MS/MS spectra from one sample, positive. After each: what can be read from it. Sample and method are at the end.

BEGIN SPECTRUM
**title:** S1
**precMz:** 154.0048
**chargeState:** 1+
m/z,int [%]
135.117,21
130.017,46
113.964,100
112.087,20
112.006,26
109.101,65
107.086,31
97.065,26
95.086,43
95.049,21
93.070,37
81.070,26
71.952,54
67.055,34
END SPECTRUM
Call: Not annotated. RT 32.6 min.

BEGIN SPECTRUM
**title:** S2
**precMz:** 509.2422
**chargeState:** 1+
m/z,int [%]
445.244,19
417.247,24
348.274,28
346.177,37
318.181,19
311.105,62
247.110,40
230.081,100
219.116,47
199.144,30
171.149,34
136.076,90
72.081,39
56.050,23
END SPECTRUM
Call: By mass alone: 171.149 C9H19N2O+, 136.076 C8H10NO+. Possible markers: 136.076 (tyrosine immonium). RT 32.6 min.

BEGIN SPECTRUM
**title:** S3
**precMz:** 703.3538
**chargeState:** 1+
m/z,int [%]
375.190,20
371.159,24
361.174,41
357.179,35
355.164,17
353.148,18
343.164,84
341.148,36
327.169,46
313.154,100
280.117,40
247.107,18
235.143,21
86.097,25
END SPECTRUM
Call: By mass alone: 86.097 C5H12N+. Possible markers: 86.097 (leucine or isoleucine immonium). RT 32.3 min.

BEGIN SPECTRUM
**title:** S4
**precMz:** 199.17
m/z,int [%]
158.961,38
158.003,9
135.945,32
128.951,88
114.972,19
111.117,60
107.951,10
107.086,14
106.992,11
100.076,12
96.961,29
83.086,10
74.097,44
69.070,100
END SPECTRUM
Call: By mass alone: 111.117 C8H15+. RT 32.5 min.

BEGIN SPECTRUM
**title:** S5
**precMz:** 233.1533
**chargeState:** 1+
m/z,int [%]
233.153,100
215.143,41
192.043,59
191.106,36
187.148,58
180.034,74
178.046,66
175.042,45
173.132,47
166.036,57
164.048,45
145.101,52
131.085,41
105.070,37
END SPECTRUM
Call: By mass alone: 173.132 C13H17+, 145.101 C11H13+, 131.085 C10H11+, 105.070 C8H9+. RT 32.5 min.

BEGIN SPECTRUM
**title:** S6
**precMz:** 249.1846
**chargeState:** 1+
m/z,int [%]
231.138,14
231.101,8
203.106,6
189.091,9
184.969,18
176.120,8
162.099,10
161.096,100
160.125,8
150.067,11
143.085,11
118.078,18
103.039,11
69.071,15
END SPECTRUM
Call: No confident match or formula. RT 32.3 min.

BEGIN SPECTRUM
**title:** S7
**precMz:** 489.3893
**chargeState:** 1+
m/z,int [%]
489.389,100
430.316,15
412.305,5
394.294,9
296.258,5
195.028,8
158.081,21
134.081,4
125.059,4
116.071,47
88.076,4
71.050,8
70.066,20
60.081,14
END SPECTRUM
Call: By mass alone: 158.081 C7H12NO3+, 134.081 C5H12NO3+, 125.059 C7H9O2+, 116.071 C5H10NO2+, 88.076 C4H10NO+. RT 32.5 min.

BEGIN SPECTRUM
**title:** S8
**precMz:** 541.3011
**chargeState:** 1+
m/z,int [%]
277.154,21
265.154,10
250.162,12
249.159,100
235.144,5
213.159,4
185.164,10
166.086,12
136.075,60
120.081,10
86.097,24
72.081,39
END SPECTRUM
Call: By mass alone: 136.075 C8H10NO+, 120.081 C8H10N+, 86.097 C5H12N+. Possible markers: 136.075 (tyrosine immonium), 86.097 (leucine or isoleucine immonium). RT 32.6 min.

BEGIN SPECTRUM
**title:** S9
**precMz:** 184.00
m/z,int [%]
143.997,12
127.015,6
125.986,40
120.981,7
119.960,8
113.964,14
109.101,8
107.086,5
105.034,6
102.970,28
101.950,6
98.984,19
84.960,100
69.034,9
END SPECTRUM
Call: Unassigned. RT 32.3 min.

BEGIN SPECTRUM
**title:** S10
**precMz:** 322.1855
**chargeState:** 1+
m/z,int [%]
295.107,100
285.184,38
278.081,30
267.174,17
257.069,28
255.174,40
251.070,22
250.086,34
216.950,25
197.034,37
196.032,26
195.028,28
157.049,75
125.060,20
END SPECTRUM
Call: No confident match or formula. RT 32.4 min.

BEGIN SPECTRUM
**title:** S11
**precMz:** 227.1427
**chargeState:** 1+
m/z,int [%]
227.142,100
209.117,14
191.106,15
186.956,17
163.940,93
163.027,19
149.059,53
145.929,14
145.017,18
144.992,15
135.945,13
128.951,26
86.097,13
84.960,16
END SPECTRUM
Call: No annotation. RT 32.3 min.

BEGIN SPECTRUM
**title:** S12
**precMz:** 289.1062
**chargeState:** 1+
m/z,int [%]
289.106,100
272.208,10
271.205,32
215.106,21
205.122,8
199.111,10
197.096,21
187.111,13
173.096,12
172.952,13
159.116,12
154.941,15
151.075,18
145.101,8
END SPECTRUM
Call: By mass alone: 159.116 C12H15+, 145.101 C11H13+. RT 32.5 min.

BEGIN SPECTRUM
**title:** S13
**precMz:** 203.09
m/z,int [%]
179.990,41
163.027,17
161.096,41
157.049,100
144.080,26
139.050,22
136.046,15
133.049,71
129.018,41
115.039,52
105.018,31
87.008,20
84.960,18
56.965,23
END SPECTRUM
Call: By mass alone: 157.049 C7H9O4+, 133.049 C5H9O4+, 129.018 C5H5O4+, 115.039 C5H7O3+, 105.018 C3H5O4+. RT 32.4 min.

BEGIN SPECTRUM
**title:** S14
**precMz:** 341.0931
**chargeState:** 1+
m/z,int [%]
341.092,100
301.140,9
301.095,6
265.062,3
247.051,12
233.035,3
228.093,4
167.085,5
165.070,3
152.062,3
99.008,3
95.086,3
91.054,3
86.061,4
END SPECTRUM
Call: By mass alone: 99.008 C4H3O3+, 95.086 C7H11+, 91.054 C7H7+. Possible markers: 91.054 (benzyl or tropylium). RT 32.6 min.

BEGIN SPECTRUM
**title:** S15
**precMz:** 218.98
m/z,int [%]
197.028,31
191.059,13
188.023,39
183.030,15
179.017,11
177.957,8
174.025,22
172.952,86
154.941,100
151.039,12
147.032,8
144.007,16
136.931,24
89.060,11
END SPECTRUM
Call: Not annotated. RT 32.5 min.

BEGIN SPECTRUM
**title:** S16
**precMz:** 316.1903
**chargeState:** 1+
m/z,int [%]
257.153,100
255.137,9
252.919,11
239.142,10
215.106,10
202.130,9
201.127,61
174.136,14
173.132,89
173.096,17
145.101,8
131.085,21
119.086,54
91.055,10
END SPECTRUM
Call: By mass alone: 173.132 C13H17+, 145.101 C11H13+, 131.085 C10H11+, 119.086 C9H11+. RT 32.3 min.

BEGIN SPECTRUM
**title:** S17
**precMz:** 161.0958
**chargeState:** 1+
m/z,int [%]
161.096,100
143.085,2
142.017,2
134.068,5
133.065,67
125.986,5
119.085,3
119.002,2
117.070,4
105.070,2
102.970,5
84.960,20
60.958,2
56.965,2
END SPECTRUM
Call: By mass alone: 119.085 C9H11+, 117.070 C9H9+. RT 32.4 min.

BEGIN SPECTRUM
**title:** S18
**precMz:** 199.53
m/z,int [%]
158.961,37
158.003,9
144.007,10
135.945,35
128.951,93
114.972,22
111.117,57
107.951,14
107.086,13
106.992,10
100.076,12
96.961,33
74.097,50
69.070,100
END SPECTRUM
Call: No confident match or formula. RT 32.5 min.

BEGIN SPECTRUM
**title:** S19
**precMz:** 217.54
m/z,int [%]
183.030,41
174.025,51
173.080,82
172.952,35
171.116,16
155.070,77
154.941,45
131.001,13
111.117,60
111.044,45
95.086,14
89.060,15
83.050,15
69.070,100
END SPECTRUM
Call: No confident match or formula. RT 32.6 min.

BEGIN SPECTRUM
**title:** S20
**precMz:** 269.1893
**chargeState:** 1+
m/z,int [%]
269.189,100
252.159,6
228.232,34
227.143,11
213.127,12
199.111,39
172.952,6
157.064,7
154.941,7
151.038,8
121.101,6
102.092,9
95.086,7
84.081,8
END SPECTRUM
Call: By mass alone: 157.064 C11H9O+, 95.086 C7H11+. RT 32.4 min.

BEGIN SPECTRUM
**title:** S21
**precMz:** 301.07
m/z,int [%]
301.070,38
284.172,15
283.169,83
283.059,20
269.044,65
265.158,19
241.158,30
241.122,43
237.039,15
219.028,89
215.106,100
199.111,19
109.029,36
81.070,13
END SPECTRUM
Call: By mass alone: 109.029 C6H5O2+. RT 32.3 min.

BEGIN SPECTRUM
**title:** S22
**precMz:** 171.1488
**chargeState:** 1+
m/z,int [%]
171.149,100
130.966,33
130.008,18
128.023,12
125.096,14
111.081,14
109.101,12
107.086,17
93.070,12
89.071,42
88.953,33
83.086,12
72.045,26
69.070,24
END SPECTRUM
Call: By mass alone: 125.096 C8H13O+, 111.081 C7H11O+, 109.101 C8H13+, 89.071 C3H9N2O+. RT 32.4 min.

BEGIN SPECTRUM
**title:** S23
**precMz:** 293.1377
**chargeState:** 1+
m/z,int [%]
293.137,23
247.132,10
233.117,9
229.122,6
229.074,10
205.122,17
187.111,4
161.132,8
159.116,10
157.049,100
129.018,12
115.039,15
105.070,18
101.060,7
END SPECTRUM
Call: By mass alone: 161.132 C12H17+, 159.116 C12H15+, 157.049 C7H9O4+, 129.018 C5H5O4+, 115.039 C5H7O3+, 105.070 C8H9+, 101.060 C5H9O2+. RT 32.4 min.

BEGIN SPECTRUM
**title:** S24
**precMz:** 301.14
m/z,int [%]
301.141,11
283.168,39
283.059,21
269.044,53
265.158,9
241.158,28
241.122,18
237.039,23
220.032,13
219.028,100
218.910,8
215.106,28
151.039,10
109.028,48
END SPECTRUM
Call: By mass alone: 109.028 C6H5O2+. RT 32.6 min.

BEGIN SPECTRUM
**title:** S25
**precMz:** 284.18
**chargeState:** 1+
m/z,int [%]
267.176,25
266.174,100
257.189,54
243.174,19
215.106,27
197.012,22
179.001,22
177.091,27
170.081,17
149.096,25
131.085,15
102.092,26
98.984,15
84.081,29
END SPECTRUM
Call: By mass alone: 149.096 C10H13O+, 102.092 C5H12NO+. RT 32.4 min.

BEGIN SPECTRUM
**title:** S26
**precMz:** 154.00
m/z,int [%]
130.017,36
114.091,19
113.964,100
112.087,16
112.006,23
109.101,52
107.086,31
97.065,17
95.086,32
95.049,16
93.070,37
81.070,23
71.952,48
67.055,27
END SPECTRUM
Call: No annotation. RT 32.3 min.

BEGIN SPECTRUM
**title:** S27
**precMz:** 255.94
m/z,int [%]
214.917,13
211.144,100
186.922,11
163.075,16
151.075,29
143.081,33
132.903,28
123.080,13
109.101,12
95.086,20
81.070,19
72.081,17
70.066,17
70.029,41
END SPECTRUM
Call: No annotation. RT 32.3 min.

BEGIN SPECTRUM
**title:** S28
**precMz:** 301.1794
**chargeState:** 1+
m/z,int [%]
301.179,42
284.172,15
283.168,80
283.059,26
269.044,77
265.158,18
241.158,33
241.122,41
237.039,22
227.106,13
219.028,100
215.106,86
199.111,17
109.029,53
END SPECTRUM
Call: By mass alone: 109.029 C6H5O2+. RT 32.4 min.

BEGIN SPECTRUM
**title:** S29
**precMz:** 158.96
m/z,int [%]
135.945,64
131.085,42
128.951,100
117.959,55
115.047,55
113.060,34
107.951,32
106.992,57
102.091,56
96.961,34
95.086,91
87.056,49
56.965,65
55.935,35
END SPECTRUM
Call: Unknown. RT 32.4 min.

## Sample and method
Source: Aspergillus wentii
Acquired on: Q Exactive
Project: FAC-MS A terreus
